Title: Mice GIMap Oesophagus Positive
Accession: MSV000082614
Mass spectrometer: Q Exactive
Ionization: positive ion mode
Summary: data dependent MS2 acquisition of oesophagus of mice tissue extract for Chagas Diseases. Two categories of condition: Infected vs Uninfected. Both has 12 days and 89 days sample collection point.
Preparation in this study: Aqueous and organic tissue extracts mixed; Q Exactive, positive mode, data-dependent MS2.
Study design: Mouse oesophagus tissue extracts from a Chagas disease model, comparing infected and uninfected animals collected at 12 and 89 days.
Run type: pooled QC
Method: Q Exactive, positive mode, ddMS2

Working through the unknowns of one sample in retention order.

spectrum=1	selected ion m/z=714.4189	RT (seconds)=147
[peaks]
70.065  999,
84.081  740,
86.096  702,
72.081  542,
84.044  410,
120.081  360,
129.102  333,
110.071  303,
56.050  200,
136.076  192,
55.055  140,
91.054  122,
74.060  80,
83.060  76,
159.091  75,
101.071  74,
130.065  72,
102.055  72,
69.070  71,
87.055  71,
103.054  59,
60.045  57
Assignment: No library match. No confident formula. Fragments with one fitting formula: 159.091 C10H11N2+, 136.076 C8H10NO+, 130.065 C9H8N+, 129.102 C6H13N2O+, 120.081 C8H10N+, 110.071 C5H8N3+, 103.054 C8H7+, 102.055 C4H8NO2+, 101.071 C4H9N2O+, 91.054 C7H7+, 87.055 C3H7N2O+, 86.096 C5H12N+, 84.081 C5H10N+, 84.044 C4H6NO+, 83.060 C4H7N2+, 74.060 C3H8NO+, 72.081 C4H10N+, 70.065 C4H8N+, 69.070 C5H9+, 60.045 C2H6NO+, 56.050 C3H6N+, 55.055 C4H7+. Commonly read as 136.076 (tyrosine immonium), 120.081 (phenylalanine immonium), 110.071 (histidine immonium), though other structures fit.

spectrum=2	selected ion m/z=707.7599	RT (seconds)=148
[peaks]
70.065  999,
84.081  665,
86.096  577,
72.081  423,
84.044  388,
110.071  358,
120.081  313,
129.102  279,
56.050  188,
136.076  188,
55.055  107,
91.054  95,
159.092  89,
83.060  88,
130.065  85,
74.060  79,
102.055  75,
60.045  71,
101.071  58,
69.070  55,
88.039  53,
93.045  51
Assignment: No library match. No confident formula. Fragments with one fitting formula: 159.092 C10H11N2+, 136.076 C8H10NO+, 130.065 C9H8N+, 129.102 C6H13N2O+, 120.081 C8H10N+, 110.071 C5H8N3+, 102.055 C4H8NO2+, 101.071 C4H9N2O+, 93.045 C5H5N2+, 91.054 C7H7+, 88.039 C3H6NO2+, 86.096 C5H12N+, 84.081 C5H10N+, 84.044 C4H6NO+, 83.060 C4H7N2+, 74.060 C3H8NO+, 72.081 C4H10N+, 70.065 C4H8N+, 69.070 C5H9+, 60.045 C2H6NO+, 56.050 C3H6N+, 55.055 C4H7+. Commonly read as 136.076 (tyrosine immonium), 120.081 (phenylalanine immonium), 110.071 (histidine immonium), though other structures fit.

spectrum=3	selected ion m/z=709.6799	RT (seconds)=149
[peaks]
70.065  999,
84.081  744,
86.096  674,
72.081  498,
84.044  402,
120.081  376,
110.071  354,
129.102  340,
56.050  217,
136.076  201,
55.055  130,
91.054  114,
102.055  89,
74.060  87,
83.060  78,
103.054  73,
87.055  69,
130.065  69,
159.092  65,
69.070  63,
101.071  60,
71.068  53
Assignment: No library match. Tentative formulas, best first: C44H89N2O4+ 0.49. Fragments with one fitting formula: 159.092 C10H11N2+, 136.076 C8H10NO+, 130.065 C9H8N+, 129.102 C6H13N2O+, 120.081 C8H10N+, 110.071 C5H8N3+, 103.054 C8H7+, 102.055 C4H8NO2+, 101.071 C4H9N2O+, 91.054 C7H7+, 87.055 C3H7N2O+, 86.096 C5H12N+, 84.081 C5H10N+, 84.044 C4H6NO+, 83.060 C4H7N2+, 74.060 C3H8NO+, 72.081 C4H10N+, 70.065 C4H8N+, 69.070 C5H9+, 56.050 C3H6N+, 55.055 C4H7+. Commonly read as 136.076 (tyrosine immonium), 120.081 (phenylalanine immonium), 110.071 (histidine immonium), though other structures fit.

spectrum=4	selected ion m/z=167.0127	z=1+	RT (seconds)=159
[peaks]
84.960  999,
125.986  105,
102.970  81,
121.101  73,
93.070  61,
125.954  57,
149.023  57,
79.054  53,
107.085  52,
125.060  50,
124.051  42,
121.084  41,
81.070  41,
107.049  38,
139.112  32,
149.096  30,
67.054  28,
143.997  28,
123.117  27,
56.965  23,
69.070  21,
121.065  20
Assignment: Reads as calcium adduct ion (CaC5H7N2O2+). Confidence 0.76.

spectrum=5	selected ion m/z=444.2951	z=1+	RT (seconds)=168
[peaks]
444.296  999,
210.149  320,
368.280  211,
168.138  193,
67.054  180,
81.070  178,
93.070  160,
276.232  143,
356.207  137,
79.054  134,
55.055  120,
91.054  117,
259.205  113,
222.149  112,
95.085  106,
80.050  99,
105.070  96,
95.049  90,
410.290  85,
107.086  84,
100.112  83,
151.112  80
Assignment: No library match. Tentative formulas, best first: C23H42NO7+ 0.87. Under C23H42NO7+: fragments: 368.280 C21H38NO4+, 356.207 C18H30NO6+, 276.232 C18H30NO+, 222.149 C13H20NO2+, 210.149 C12H20NO2+, 168.138 C10H18NO+, 151.112 C10H15O+, 107.086 C8H11+, 105.070 C8H9+, 95.085 C7H11+, 95.049 C6H7O+, 93.070 C7H9+, 91.054 C7H7+, 81.070 C6H9+, 79.054 C6H7+, 67.054 C5H7+, 55.055 C4H7+.

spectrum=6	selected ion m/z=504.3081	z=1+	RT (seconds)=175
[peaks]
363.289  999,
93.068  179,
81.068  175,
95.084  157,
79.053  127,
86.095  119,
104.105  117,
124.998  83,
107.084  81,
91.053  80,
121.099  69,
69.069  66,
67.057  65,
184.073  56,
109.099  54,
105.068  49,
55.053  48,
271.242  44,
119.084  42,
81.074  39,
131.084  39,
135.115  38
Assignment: Ion formula C25H47NO7P+; adduct and structure open. Likely class: Glycerophospholipids. This scan alone may not settle the call. Confidence 0.98.
Peaks:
55.053 C4H7+
184.073 C5H15NO4P+
271.242 C20H31+
363.289 C23H39O3+

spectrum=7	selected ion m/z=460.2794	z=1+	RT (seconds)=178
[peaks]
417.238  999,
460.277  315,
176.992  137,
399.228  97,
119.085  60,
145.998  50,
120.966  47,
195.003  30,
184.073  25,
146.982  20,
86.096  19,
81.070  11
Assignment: Tentatively the lipid LPE O-16:1 (C21H44NO6P, [M+Na]+). Confidence 0.54.
Peaks:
119.085 C9H11+
145.998 C2H6NNaO3P+
176.992 C3H7NaO5P+
399.228 C19H37NaO5P+ (C2H7NO lost)
417.238 C19H39NaO6P+ (C2H5N lost)
460.277 C21H44NNaO6P+ precursor

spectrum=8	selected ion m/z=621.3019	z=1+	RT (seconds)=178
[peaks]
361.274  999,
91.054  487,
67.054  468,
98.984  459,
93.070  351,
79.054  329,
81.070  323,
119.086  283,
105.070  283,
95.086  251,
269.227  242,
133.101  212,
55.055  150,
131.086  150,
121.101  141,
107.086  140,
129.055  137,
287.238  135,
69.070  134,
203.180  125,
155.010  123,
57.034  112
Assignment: Tentatively the lipid LPI 20:4 (C29H49O12P, [M+H]+). Confidence 0.55.
Peaks:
55.055 C4H7+
57.034 C3H5O+
67.054 C5H7+
69.070 C5H9+
79.054 C6H7+
81.070 C6H9+
91.054 C7H7+
93.070 C7H9+
95.086 C7H11+
98.984 H4O4P+
105.070 C8H9+
107.086 C8H11+
119.086 C9H11+
121.101 C9H13+
129.055 C6H9O3+
131.086 C10H11+
133.101 C10H13+
155.010 C3H8O5P+
203.180 C15H23+
269.227 C20H29+
287.238 C20H31O+
361.274 C23H37O3+

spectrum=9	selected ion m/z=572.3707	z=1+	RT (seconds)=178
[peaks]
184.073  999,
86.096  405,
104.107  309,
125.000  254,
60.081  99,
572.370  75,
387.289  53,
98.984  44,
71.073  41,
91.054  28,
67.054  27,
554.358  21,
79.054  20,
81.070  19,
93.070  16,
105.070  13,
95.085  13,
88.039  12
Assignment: Best ion formula, uncertain: C28H56NNaO7P+. Likely class: Glycerophospholipids. This ion alone may not settle the call. Confidence 0.88.
Peaks:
60.081 C3H10N+
86.096 C5H12N+
104.107 C5H14NO+
387.289 C25H39O3+
572.370 C28H56NNaO7P+ precursor

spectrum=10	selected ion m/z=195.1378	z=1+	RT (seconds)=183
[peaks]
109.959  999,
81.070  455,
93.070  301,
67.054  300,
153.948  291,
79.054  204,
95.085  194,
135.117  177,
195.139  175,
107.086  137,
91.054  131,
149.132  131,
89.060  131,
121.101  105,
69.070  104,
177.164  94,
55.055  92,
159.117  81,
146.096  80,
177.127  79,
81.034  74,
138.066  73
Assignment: Ion formula C12H19O2+; adduct and structure open. Confidence 1.00.
Peaks:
55.055 C4H7+
67.054 C5H7+
69.070 C5H9+
79.054 C6H7+
81.034 C5H5O+
81.070 C6H9+
91.054 C7H7+
93.070 C7H9+
95.085 C7H11+
107.086 C8H11+ (C4H8O2 lost)
121.101 C9H13+ (C3H6O2 lost)
135.117 C10H15+ (C2H4O2 lost)
149.132 C11H17+ (CH2O2 lost)
159.117 C12H15+ (2 H2O lost)
177.127 C12H17O+ (H2O lost)
195.139 C12H19O2+ precursor

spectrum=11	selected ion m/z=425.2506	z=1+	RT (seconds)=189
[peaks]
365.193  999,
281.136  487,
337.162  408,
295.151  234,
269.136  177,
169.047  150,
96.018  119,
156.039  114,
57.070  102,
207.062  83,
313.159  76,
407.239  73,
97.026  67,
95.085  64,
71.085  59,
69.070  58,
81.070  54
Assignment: Ion C21H38NaO7+, likely [M+Na]+ of C21H38O7; structure open. This scan alone may not settle the call. Confidence 0.88.
Peaks:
57.070 C4H9+
69.070 C5H9+
71.085 C5H11+
81.070 C6H9+
95.085 C7H11+
97.026 C3H6NaO2+
169.047 C6H10NaO4+
207.062 C9H12NaO4+
269.136 C12H22NaO5+
281.136 C13H22NaO5+
295.151 C14H24NaO5+
337.162 C16H26NaO6+ (C5H12O lost)
365.193 C18H30NaO6+ (C3H8O lost)
407.239 C21H36NaO6+ (H2O lost)

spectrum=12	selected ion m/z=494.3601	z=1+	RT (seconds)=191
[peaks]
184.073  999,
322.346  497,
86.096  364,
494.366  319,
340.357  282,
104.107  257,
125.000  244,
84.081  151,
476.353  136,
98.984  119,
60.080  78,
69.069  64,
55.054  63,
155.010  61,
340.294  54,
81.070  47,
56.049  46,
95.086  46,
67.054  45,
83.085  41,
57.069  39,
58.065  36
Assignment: Tentatively the lipid LPC O-17:1 (C25H52NO6P, [M+H]+). Confidence 0.52.
Peaks:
55.054 C4H7+
56.049 C3H6N+
60.080 C3H10N+
67.054 C5H7+
69.069 C5H9+
81.070 C6H9+
83.085 C6H11+
84.081 C5H10N+
86.096 C5H12N+
95.086 C7H11+
98.984 H4O4P+
104.107 C5H14NO+
125.000 C2H6O4P+
155.010 C3H8O5P+
184.073 C5H15NO4P+
322.346 C22H44N+
340.357 C22H46NO+
494.366 C25H53NO6P+ precursor

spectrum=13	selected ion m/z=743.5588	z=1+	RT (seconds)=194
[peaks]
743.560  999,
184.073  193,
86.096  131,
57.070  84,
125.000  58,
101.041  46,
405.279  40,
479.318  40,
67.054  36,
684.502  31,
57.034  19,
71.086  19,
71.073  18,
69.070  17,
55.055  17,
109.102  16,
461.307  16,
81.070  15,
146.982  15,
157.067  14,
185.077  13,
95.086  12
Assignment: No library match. No confident formula. Fragments with one fitting formula: 109.102 C8H13+, 95.086 C7H11+, 86.096 C5H12N+, 81.070 C6H9+, 71.086 C5H11+, 69.070 C5H9+, 67.054 C5H7+, 57.070 C4H9+, 57.034 C3H5O+, 55.055 C4H7+.

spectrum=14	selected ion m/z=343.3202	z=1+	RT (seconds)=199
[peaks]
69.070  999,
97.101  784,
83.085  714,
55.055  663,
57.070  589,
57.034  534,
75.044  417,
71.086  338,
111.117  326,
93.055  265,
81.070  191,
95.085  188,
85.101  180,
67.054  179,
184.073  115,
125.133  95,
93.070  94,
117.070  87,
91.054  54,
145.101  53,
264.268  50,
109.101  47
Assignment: Likely the lipid MG O-18:1 (C21H42O3, [M+H]+). Confidence 0.88.
Peaks:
55.055 C4H7+
57.034 C3H5O+
57.070 C4H9+
67.054 C5H7+
69.070 C5H9+
71.086 C5H11+
75.044 C3H7O2+
81.070 C6H9+
83.085 C6H11+
85.101 C6H13+
91.054 C7H7+
93.055 C3H9O3+
93.070 C7H9+
95.085 C7H11+
97.101 C7H13+
109.101 C8H13+
111.117 C8H15+
125.133 C9H17+

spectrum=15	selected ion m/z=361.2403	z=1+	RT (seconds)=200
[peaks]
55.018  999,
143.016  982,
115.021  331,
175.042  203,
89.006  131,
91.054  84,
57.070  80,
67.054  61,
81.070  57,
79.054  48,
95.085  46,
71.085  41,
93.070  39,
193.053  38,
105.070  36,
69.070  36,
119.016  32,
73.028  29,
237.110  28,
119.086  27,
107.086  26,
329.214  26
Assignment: Tentatively methyl 3-(3-dodecoxy-3-oxopropyl)sulfanylpropanoate, CCCCCCCCCCCCOC(=O)CCSCCC(=O)OC or a related isomer (C19H36O4S, [M+H]+). Confidence 0.66.
Chance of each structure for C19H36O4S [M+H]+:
methyl 3-(3-dodecoxy-3-oxopropyl)sulfanylpropanoate, CCCCCCCCCCCCOC(=O)CCSCCC(=O)OC (66%)
not listed (34%)
Peaks:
55.018 C3H3O+
57.070 C4H9+
67.054 C5H7+
71.085 C5H11+
79.054 C6H7+
81.070 C6H9+
89.006 C3H5OS+
91.054 C7H7+
95.085 C7H11+
115.021 C5H7OS+
143.016 C6H7O2S+
175.042 C7H11O3S+

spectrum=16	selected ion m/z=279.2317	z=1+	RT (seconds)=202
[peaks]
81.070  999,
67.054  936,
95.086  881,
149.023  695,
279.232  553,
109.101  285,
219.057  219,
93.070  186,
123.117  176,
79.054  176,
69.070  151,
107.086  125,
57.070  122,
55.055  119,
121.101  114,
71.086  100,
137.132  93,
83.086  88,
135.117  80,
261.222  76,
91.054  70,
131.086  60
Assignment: Tentatively the lipid FA 18:2;O (C18H32O3, [M+H-H2O]+). Confidence 0.55.
Peaks:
55.055 C4H7+
57.070 C4H9+
67.054 C5H7+
69.070 C5H9+
71.086 C5H11+
79.054 C6H7+
81.070 C6H9+
83.086 C6H11+
91.054 C7H7+
93.070 C7H9+
95.086 C7H11+
107.086 C8H11+
109.101 C8H13+
121.101 C9H13+
123.117 C9H15+
131.086 C10H11+
135.117 C10H15+
137.132 C10H17+
261.222 C18H29O+ (H2O lost)
279.232 C18H31O2+ precursor

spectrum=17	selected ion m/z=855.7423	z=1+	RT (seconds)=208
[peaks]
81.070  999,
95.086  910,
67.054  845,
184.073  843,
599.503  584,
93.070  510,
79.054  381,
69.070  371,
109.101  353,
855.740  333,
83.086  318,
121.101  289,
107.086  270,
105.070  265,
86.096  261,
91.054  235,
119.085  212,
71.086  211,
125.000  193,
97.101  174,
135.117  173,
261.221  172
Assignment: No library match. No confident formula. Fragments with one fitting formula: 135.117 C10H15+, 121.101 C9H13+, 119.085 C9H11+, 109.101 C8H13+, 107.086 C8H11+, 105.070 C8H9+, 97.101 C7H13+, 95.086 C7H11+, 93.070 C7H9+, 91.054 C7H7+, 86.096 C5H12N+, 83.086 C6H11+, 81.070 C6H9+, 79.054 C6H7+, 71.086 C5H11+, 69.070 C5H9+, 67.054 C5H7+. Commonly read as 91.054 (benzyl or tropylium), though other structures fit.

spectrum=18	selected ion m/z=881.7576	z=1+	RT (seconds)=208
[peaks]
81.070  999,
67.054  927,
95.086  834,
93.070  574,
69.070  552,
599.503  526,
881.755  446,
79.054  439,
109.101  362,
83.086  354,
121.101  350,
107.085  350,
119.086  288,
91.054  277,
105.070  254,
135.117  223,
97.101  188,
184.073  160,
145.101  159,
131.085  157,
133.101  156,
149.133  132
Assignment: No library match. No confident formula. Fragments with one fitting formula: 149.133 C11H17+, 145.101 C11H13+, 135.117 C10H15+, 133.101 C10H13+, 131.085 C10H11+, 121.101 C9H13+, 119.086 C9H11+, 109.101 C8H13+, 107.085 C8H11+, 105.070 C8H9+, 97.101 C7H13+, 95.086 C7H11+, 93.070 C7H9+, 91.054 C7H7+, 83.086 C6H11+, 81.070 C6H9+, 79.054 C6H7+, 69.070 C5H9+, 67.054 C5H7+. Commonly read as 91.054 (benzyl or tropylium), though other structures fit.

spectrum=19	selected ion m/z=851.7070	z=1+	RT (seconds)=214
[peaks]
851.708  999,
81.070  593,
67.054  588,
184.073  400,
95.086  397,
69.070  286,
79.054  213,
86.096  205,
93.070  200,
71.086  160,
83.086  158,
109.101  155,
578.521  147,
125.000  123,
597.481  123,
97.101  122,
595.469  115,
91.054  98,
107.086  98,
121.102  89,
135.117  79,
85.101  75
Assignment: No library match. No confident formula. Fragments with one fitting formula: 135.117 C10H15+, 121.102 C9H13+, 109.101 C8H13+, 107.086 C8H11+, 97.101 C7H13+, 95.086 C7H11+, 93.070 C7H9+, 91.054 C7H7+, 86.096 C5H12N+, 85.101 C6H13+, 83.086 C6H11+, 81.070 C6H9+, 79.054 C6H7+, 71.086 C5H11+, 69.070 C5H9+, 67.054 C5H7+. Commonly read as 91.054 (benzyl or tropylium), though other structures fit.

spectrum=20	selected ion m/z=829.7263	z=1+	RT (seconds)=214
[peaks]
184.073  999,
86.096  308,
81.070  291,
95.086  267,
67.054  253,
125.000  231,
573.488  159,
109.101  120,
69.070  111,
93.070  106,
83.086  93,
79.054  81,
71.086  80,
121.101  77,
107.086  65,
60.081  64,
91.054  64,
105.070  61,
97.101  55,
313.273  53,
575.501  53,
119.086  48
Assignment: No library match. No confident formula. Fragments with one fitting formula: 121.101 C9H13+, 109.101 C8H13+, 107.086 C8H11+, 105.070 C8H9+, 97.101 C7H13+, 95.086 C7H11+, 93.070 C7H9+, 91.054 C7H7+, 86.096 C5H12N+, 83.086 C6H11+, 81.070 C6H9+, 79.054 C6H7+, 71.086 C5H11+, 69.070 C5H9+, 67.054 C5H7+, 60.081 C3H10N+.

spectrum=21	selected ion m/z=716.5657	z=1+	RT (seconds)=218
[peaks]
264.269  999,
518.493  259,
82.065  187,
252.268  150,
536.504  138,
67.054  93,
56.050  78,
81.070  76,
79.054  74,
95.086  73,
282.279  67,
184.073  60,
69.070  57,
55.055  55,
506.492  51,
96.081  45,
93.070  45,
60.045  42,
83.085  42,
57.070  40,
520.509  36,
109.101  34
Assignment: Likely the lipid HexCer 34:1;O3 (C40H77NO9, [M+H]+). Confidence 0.71.
Peaks:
55.055 C4H7+
56.050 C3H6N+
60.045 C2H6NO+
67.054 C5H7+
69.070 C5H9+
79.054 C6H7+
81.070 C6H9+
82.065 C5H8N+
83.085 C6H11+
93.070 C7H9+
95.086 C7H11+
96.081 C6H10N+
252.268 C17H34N+
264.269 C18H34N+
282.279 C18H36NO+
506.492 C33H64NO2+
518.493 C34H64NO2+
536.504 C34H66NO3+

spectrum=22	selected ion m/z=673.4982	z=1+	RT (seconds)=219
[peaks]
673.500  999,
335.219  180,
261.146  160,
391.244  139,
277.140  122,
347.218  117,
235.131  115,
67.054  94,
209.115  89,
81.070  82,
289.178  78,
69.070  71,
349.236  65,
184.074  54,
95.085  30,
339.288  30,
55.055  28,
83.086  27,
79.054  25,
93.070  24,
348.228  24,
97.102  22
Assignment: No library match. No confident formula. Fragments with one fitting formula: 97.102 C7H13+, 95.085 C7H11+, 93.070 C7H9+, 83.086 C6H11+, 81.070 C6H9+, 79.054 C6H7+, 69.070 C5H9+, 67.054 C5H7+, 55.055 C4H7+.
